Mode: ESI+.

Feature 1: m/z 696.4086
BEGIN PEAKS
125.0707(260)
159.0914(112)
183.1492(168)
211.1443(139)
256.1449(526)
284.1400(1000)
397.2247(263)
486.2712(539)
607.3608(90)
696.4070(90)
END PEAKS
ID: By mass alone: 159.0914 C10H11N2+. Candidate ion formulas, none certain: C35H58N3O11+ 0.15. It comes off at 350 s.

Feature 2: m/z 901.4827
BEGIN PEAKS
127.0867(70) <C6H11N2O+>
155.0816(81) <C7H11N2O2+>
217.1335(75) <C13H17N2O+>
229.1555(555) <C11H21N2O3+>
247.1450(313) <C14H19N2O2+>
275.1404(183) <C15H19N2O3+>
286.1778(113) <C14H20N7+>
372.1925(106)
383.2314(1000)
627.3505(110)
END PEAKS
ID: C47H65N8O10+; most likely C47H64N8O10 as [M+H]+. No structure assigned. Class: Carboxylic acids and derivatives. A better scan would help confirm this. (p = 0.83). It comes off at 355 s.

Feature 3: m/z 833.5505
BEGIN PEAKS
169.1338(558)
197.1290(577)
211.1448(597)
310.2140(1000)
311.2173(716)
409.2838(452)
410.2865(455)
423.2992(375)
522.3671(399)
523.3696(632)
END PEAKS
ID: By mass alone: 169.1338 C9H17N2O+. It comes off at 355 s.

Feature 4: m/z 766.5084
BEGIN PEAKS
183.1492(647) <C10H19N2O+>
211.1443(383) <C11H19N2O2+>
294.1819(301) <C15H24N3O3+>
296.1610(348)
409.2456(719) <C20H33N4O5+>
494.3337(376)
522.3282(941) <C26H44N5O6+>
635.4125(660)
653.4231(743) <C32H57N6O8+>
766.5062(1000) <C38H68N7O9+ (precursor)>
END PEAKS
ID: C38H68N7O9+; most likely C38H67N7O9 as [M+H]+. No structure assigned. (p = 0.79). It comes off at 356 s.

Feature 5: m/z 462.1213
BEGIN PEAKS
97.0282(28)
182.0497(670) <C6H8N5S+>
194.0496(195) <C7H8N5S+>
250.1124(1000) <C11H16N5S+>
END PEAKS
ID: [M+H]+ of C16H24N5O7PS, probably 2-methylthio-N(6)-dimethylallyladenine 5'-monophosphate, CSc1nc(NCC=C(C)C)c2ncn(C3OC(COP(=O)(O)O)C(O)C3O)c2n1. Class: Purine nucleotides. (p = 0.76). It comes off at 360 s.
Possible structures for C16H24N5O7PS [M+H]+ (probability): 0.76 2-methylthio-N(6)-dimethylallyladenine 5'-monophosphate, CSc1nc(NCC=C(C)C)c2ncn(C3OC(COP(=O)(O)O)C(O)C3O)c2n1 | 0.24 something else

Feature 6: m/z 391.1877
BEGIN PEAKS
69.0333(76) <C4H5O+>
81.0335(120) <C5H5O+>
99.0441(54) <C5H7O2+>
149.0233(601) <C8H5O3+>
241.1337(56) <C15H17N2O+>
242.1053(152) <C14H14N2O2+•>
257.1291(1000) <C15H17N2O2+>
323.8420(57)
373.1765(95) <C20H25N2O5+ (loss of H2O)>
391.1879(141) <C20H27N2O6+ (precursor)>
END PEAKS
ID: Composition C20H27N2O6+; not identified further. A better scan would help confirm this. (p = 0.94). It comes off at 360 s.

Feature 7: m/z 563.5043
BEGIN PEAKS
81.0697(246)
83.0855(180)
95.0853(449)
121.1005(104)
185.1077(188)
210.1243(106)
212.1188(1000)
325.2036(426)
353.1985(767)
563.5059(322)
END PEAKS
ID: Ion formula probably C36H67O4+. It comes off at 362 s.

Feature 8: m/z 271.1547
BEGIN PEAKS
77.0383(49) <C6H5+ phenyl>
89.0596(211) <C4H9O2+>
91.0541(103) <C7H7+>
93.0698(325) <C7H9+>
95.0490(182) <C6H7O+>
103.0543(59) <C8H7+>
121.0648(1000) <C8H9O+>
123.0915(73)
149.1075(88)
165.0919(58) <C10H13O2+>
END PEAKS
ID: [M+H]+ of C14H22O5, probably 2-[2-[2-(2-phenoxyethoxy)ethoxy]ethoxy]ethanol, OCCOCCOCCOCCOc1ccccc1. Class: Phenol ethers. (p = 0.75). It comes off at 362 s.
Possible structures for C14H22O5 [M+H]+ (probability): 0.75 2-[2-[2-(2-phenoxyethoxy)ethoxy]ethoxy]ethanol, OCCOCCOCCOCCOc1ccccc1 | 0.25 something else

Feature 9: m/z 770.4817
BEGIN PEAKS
120.0809(60) <C8H10N+>
171.1495(52) <C9H19N2O+>
199.1445(53) <C10H19N2O2+>
217.1341(105) <C13H17N2O+>
245.1290(89) <C14H17N2O2+>
279.1712(66) <C15H23N2O3+>
360.1923(58)
376.2240(136)
473.2759(1000) <C25H37N4O5+>
572.3441(50) <C30H46N5O6+>
END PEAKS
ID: C40H64N7O8+; most likely C40H63N7O8 as [M+H]+. No structure assigned. (p = 0.75). It comes off at 364 s.
Possible structures for C40H63N7O8 [M+H]+ (probability): 0.14 CC(C)CC(NC(=O)C(Cc1ccccc1)NC(=O)C1CCCN1C(=O)C1CCCN1C(=O)C(NC(=O)C(NC(=O)C(N)C(C)C)C(C)C)C(C)C)C(=O)O (in silico) | 0.86 something else

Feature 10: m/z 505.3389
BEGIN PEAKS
86.0963(1000) <C5H12N+>
120.0808(900) <C8H10N+>
159.0917(173) <C10H11N2+>
199.1808(367) <C11H23N2O+>
214.0982(126) <C12H12N3O+>
227.1760(223) <C12H23N2O2+>
233.1657(496) <C14H21N2O+>
245.1867(164) <C12H25N2O3+>
261.1606(267) <C15H21N2O2+>
279.1716(404) <C15H23N2O3+>
END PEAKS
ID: Tentatively CC(C)CC(N)C(=O)NC(CC(C)C)C(=O)NC(CC(C)C)C(=O)NC(Cc1ccccc1)C(=O)O or a related isomer (C27H44N4O5, [M+H]+). Class: Polypeptides. (p = 0.52). It comes off at 364 s.
Possible structures for C27H44N4O5 [M+H]+ (probability): 0.15 CC(C)CC(N)C(=O)NC(CC(C)C)C(=O)NC(CC(C)C)C(=O)NC(Cc1ccccc1)C(=O)O | 0.06 CCC(C)C(N)C(=O)NC(C(=O)NC(C(=O)NC(Cc1ccccc1)C(=O)O)C(C)CC)C(C)CC | 0.79 something else

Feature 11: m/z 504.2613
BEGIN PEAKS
86.0969(1000) <C5H12N+>
120.0816(676) <C8H10N+>
159.0930(222)
199.1822(236)
214.0998(199) <C14H14O2+•>
215.1028(180) <C9H15N2O4+>
233.1672(743)
245.1882(297) <C15H23N3+•>
261.1623(460)
279.1737(272) <C20H23O+>
END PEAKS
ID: C28H34N5O4+; most likely C28H33N5O4 as [M+H]+. No structure assigned. Class: Carboxylic acids and derivatives. (p = 0.73). It comes off at 364 s.

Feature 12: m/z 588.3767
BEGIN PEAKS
86.0964(122) <C5H12N+>
120.0808(260) <C8H10N+>
169.1336(1000) <C9H17N2O+>
197.1285(748) <C10H17N2O2+>
233.1650(406) <C14H21N2O+>
261.1599(224) <C15H21N2O2+>
344.1968(585) <C19H26N3O3+>
429.2861(109) <C24H37N4O3+>
457.2802(156) <C25H37N4O4+>
588.3737(119) <C31H50N5O6+ (precursor)>
END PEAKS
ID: Tentatively CCC(C)C(NC(=O)C1CCCN1C(=O)C(N)Cc1ccccc1)C(=O)NC(CC(C)C)C(=O)NC(C(=O)O)C(C)C or a related isomer (C31H49N5O6, [M+H]+). Class: Polypeptides. (p = 0.51). It comes off at 365 s.

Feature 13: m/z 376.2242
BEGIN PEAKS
70.0650(452) <C4H8N+>
88.0756(128) <C4H10NO+>
91.0542(180) <C7H7+>
106.0651(451) <C7H8N+>
118.0651(186) <C8H8N+>
174.1280(1000) <C12H16N+>
217.1341(266) <C13H17N2O+>
231.1498(412) <C14H19N2O+>
259.1448(207) <C15H19N2O2+>
263.1399(851) <C14H19N2O3+>
END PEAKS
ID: Ion formula probably C20H30N3O4+. Class: Carboxylic acids and derivatives. (p = 0.88). It comes off at 366 s.

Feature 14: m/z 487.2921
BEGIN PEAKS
70.0651(452) <C4H8N+>
132.0807(165) <C9H10N+>
188.1434(330) <C13H18N+>
215.1391(1000) <C10H19N2O3+>
229.1337(225) <C14H17N2O+>
245.1649(405) <C15H21N2O+>
257.1286(42) <C15H17N2O2+>
273.1601(330) <C16H21N2O2+>
374.2078(179) <C20H28N3O4+>
487.2908(42) <C26H39N4O5+ (precursor)>
END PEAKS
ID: C26H39N4O5+; most likely C26H38N4O5 as [M+H]+. No structure assigned. (p = 0.77). It comes off at 367 s.

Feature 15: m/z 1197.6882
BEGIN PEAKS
169.1337(100) <C9H17N2O+>
197.1286(110) <C10H17N2O2+>
230.1140(62)
279.1714(58) <C15H23N2O3+>
296.1976(119) <C15H26N3O3+>
376.2245(100)
473.2763(1000)
707.4090(145)
725.4196(208)
1197.6831(92) <C58H93N12O15+ (precursor)>
END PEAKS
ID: Ion formula probably C58H93N12O15+. (p = 0.59). It comes off at 368 s.

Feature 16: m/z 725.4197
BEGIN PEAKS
169.1364(917)
197.1319(1000) <C15H17+>
230.1180(423) <C14H16NO2+>
296.2030(991) <C9H26N7O4+>
298.1823(327) <C8H24N7O5+>
395.2733(375)
397.2527(310)
430.2386(284) <C16H36N3O10+>
496.3215(267)
707.4224(321)
END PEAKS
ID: C33H57N8O10+; most likely C33H56N8O10 as [M+H]+. No structure assigned. Class: Carboxylic acids and derivatives. (p = 0.78). It comes off at 368 s.

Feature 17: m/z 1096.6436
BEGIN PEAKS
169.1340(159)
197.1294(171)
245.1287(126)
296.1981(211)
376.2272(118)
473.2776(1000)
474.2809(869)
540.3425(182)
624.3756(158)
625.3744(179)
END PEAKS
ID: By mass alone: 169.1340 C9H17N2O+. It comes off at 369 s.

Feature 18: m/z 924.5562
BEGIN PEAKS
169.1331(81) <C9H17N2O+>
245.1281(68) <C14H17N2O2+>
254.1495(90) <C12H20N3O3+>
325.2232(106)
353.2179(87)
376.2233(98)
424.2921(77)
452.2864(124)
473.2751(1000)
924.5514(77) <C47H74N9O10+ (precursor)>
END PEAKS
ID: Ion formula probably C47H74N9O10+. (p = 0.65). It comes off at 372 s.

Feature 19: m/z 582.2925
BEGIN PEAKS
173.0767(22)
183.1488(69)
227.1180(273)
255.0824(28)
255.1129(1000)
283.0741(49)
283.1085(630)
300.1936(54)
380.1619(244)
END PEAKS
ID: Ion formula probably C29H44NO11+. A better scan would help confirm this. Some main peaks are unassigned, so the spectrum may be mixed. It comes off at 373 s.

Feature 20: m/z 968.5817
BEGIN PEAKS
197.1283(69) <C10H17N2O2+>
217.1335(70) <C13H17N2O+>
245.1285(71) <C14H17N2O2+>
296.1973(73) <C15H26N3O3+>
298.1764(176)
376.2234(112)
397.2448(193)
473.2750(1000)
496.3121(170)
968.5762(119) <C49H78N9O11+ (precursor)>
END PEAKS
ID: Tentatively CC(C)CC(NC(=O)C(Cc1ccccc1)NC(=O)C1CCCN1C(=O)C1CCCN1C(=O)C(NC(=O)C(NC(=O)C(NC(=O)C1CCCN1C(=O)C(N)C(C)O)C(C)C)C(C)C)C(C)C)C(=O)O or a related isomer (C49H77N9O11, [M+H]+). Class: Polypeptides. (p = 0.51). It comes off at 374 s.
Possible structures for C49H77N9O11 [M+H]+ (probability): 0.29 CC(C)CC(NC(=O)C(Cc1ccccc1)NC(=O)C1CCCN1C(=O)C1CCCN1C(=O)C(NC(=O)C(NC(=O)C(NC(=O)C1CCCN1C(=O)C(N)C(C)O)C(C)C)C(C)C)C(C)C)C(=O)O | 0.71 something else

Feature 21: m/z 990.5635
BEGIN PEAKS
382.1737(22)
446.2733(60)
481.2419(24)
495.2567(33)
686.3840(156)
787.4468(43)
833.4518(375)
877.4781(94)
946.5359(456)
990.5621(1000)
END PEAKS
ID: Tentatively CC(C)CC(NC(=O)C(Cc1ccccc1)NC(=O)C1CCCN1C(=O)C1CCCN1C(=O)C(NC(=O)C(NC(=O)C(NC(=O)C1CCCN1C(=O)C(N)C(C)O)C(C)C)C(C)C)C(C)C)C(=O)O or a related isomer (C49H77N9O11, [M+Na]+). Class: Polypeptides. (p = 0.52). It comes off at 374 s.
Possible structures for C49H77N9O11 [M+Na]+ (probability): 0.19 CC(C)CC(NC(=O)C(Cc1ccccc1)NC(=O)C1CCCN1C(=O)C1CCCN1C(=O)C(NC(=O)C(NC(=O)C(NC(=O)C1CCCN1C(=O)C(N)C(C)O)C(C)C)C(C)C)C(C)C)C(=O)O | 0.81 something else

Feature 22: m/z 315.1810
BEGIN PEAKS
89.0597(312) <C4H9O2+>
91.0541(116) <C7H7+>
93.0698(288) <C7H9+>
95.0489(104) <C6H7O+>
103.0542(50) <C8H7+>
103.8814(20)
121.0648(1000) <C8H9O+>
133.0862(72) <C6H13O3+>
147.0805(51) <C10H11O+>
165.0914(98) <C10H13O2+>
END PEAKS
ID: [M+H]+ of C16H26O6, probably 2-[2-[2-[2-(2-phenoxyethoxy)ethoxy]ethoxy]ethoxy]ethanol, OCCOCCOCCOCCOCCOc1ccccc1. Class: Phenol ethers. (p = 0.72). It comes off at 375 s.
Possible structures for C16H26O6 [M+H]+ (probability): 0.72 2-[2-[2-[2-(2-phenoxyethoxy)ethoxy]ethoxy]ethoxy]ethanol, OCCOCCOCCOCCOCCOc1ccccc1 | 0.28 something else

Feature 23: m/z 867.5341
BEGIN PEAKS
169.1335(145) <C9H17N2O+>
197.1283(184) <C10H17N2O2+>
217.1337(78) <C13H17N2O+>
245.1287(73) <C14H17N2O2+>
279.1709(59) <C15H23N2O3+>
296.1973(216) <C15H26N3O3+>
376.2235(124)
395.2659(69)
473.2754(1000)
867.5300(129) <C45H71N8O9+ (precursor)>
END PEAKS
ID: Ion formula probably C45H71N8O9+. (p = 0.66). It comes off at 376 s.

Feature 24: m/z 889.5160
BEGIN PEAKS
97.8808(19)
127.9695(22)
129.1011(31)
148.9798(29)
269.8060(32)
325.2306(31) <C10H29N8O4+>
502.0861(33)
629.3643(129)
776.4333(392)
889.5159(1000) <C45H70N8NaO9+ (precursor)>
END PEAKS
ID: C45H70N8NaO9+; most likely C45H70N8O9 as [M+Na]+. No structure assigned. Another ion of the same compound would help confirm this. (p = 0.73). It comes off at 376 s.

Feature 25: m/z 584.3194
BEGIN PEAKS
116.0711(148) <C5H10NO2+>
164.0463(64) <C7H6N3O2+>
183.1507(537)
211.1461(489)
229.1559(65)
231.1263(1000) <C14H17NO2+•>
259.1213(523) <C15H17NO3+•>
259.1453(40) <C15H19N2O2+>
326.2107(359) <C21H28NO2+>
356.1760(109)
END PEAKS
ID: Ion formula probably C29H42N7O6+. (p = 0.67). It comes off at 379 s.

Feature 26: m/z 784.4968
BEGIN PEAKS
120.0805(62) <C8H10N+>
185.1646(78) <C10H21N2O+>
213.1600(62) <C11H21N2O2+>
217.1335(114) <C13H17N2O+>
245.1285(112) <C14H17N2O2+>
279.1703(81) <C15H23N2O3+>
342.1805(49) <C19H24N3O3+>
360.1910(57) <C19H26N3O4+>
376.2232(134)
473.2751(1000) <C25H37N4O5+>
END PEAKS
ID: C41H66N7O8+; most likely C41H65N7O8 as [M+H]+. No structure assigned. (p = 0.74). It comes off at 380 s.

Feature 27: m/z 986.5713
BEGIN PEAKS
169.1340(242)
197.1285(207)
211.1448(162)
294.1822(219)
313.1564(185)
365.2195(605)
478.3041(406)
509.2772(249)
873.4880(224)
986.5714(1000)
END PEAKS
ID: By mass alone: 169.1340 C9H17N2O+. It comes off at 380 s.

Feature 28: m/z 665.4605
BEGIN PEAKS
86.0962(214) <C5H12N+>
183.1492(1000) <C10H19N2O+>
211.1443(734) <C11H19N2O2+>
245.1860(157) <C12H25N2O3+>
306.2178(72) <C17H28N3O2+>
324.2289(173) <C17H30N3O3+>
342.2396(833) <C17H32N3O4+>
455.3223(73) <C23H43N4O5+>
473.2758(92)
665.4611(224) <C34H61N6O7+ (precursor)>
END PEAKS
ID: C34H61N6O7+; most likely C34H60N6O7 as [M+H]+. No structure assigned. (p = 0.77). It comes off at 382 s.

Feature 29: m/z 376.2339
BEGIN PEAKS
89.0595(479) <C4H9O2+>
91.0541(43) <C7H7+>
93.0697(165) <C7H9+>
95.0490(44) <C6H7O+>
121.0647(1000) <C8H9O+>
133.0860(192) <C6H13O3+>
147.0806(57) <C10H11O+>
165.0912(315) <C10H13O2+>
177.1123(29)
209.1177(47)
END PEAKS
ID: [M+NH4]+ of C18H30O7, probably OCCOCCOCCOCCOCCOCCOc1ccccc1. Class: Phenol ethers. (p = 0.78). It comes off at 385 s.
Possible structures for C18H30O7 [M+NH4]+ (probability): 0.78 OCCOCCOCCOCCOCCOCCOc1ccccc1 | 0.22 something else

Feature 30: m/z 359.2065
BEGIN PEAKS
70.0652(33)
89.0596(369) <C4H9O2+>
91.0543(72) <C7H7+>
93.0698(206) <C7H9+>
95.0490(68) <C6H7O+>
103.0544(43) <C8H7+>
121.0647(1000) <C8H9O+>
133.0860(75) <C6H13O3+>
147.0807(68) <C10H11O+>
165.0913(174) <C10H13O2+>
END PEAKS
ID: Tentatively OCCOCCOCCOCCOCCOCCOc1ccccc1 (C18H30O7, [M+H]+). Class: Phenol ethers. (p = 0.68). It comes off at 385 s.
Possible structures for C18H30O7 [M+H]+ (probability): 0.68 OCCOCCOCCOCCOCCOCCOc1ccccc1 | 0.32 something else

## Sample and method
Organism: Burkholderia
Mass spectrometer: Orbitrap ID-X
Run details: medium: M20; extract: butanol; method: Orbitrap ID-X LC-MS/MS
Dataset: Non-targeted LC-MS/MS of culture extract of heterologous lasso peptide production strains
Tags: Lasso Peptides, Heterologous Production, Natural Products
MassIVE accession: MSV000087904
